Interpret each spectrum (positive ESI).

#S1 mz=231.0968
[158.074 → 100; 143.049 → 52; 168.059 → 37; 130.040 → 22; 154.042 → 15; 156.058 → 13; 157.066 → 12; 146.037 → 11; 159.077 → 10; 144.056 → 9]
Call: Small ions: 130.040 C7H4N3+. No confident formula. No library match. It comes off at 1.6 min.

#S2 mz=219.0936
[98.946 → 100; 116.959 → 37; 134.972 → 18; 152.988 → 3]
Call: Likely inorganic or metal-containing ion. Confidence 0.80. It comes off at 1.7 min.

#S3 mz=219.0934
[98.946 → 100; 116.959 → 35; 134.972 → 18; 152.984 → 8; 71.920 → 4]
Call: Likely inorganic or metal-containing ion. Confidence 0.80. It comes off at 1.7 min.

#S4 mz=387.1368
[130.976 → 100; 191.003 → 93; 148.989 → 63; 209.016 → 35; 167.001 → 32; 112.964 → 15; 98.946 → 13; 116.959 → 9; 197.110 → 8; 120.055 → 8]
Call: Small ions: 120.055 C6H6N3+. No confident formula. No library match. It comes off at 1.7 min.

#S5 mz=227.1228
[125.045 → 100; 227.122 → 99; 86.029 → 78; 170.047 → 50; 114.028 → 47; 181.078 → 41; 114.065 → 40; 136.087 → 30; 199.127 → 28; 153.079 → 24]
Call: Precursor loses CO to 199.127. No confident formula. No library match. It comes off at 2.0 min.

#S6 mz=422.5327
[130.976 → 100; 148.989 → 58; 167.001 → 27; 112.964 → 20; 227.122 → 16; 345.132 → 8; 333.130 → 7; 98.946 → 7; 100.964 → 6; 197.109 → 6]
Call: Likely inorganic or metal-containing ion. Confidence 0.80. It comes off at 2.1 min.

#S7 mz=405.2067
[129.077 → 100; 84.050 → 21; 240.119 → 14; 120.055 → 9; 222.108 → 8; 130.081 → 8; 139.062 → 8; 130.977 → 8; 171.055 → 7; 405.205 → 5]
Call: Likely magnesium adduct ion: MgC14H34N2O8Na+. Confidence 0.58. It comes off at 2.1 min.

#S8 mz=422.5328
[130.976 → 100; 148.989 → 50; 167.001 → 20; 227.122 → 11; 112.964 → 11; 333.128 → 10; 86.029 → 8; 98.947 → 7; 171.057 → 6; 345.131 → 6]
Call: Likely inorganic or metal-containing ion. Confidence 0.80. It comes off at 2.1 min.

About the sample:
Species named by the depositors: Skin microbe isolates
Acquired on: impact HD
Preparation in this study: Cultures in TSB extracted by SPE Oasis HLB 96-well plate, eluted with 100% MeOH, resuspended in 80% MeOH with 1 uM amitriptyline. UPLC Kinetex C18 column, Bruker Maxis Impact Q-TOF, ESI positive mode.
Sample: medium: TSB; material: culture extract of skin isolate; extract: SPE HLB, 100% MeOH elution; setting: human skin isolate
Dataset: Human Skin Microbiome Isolates
Keywords: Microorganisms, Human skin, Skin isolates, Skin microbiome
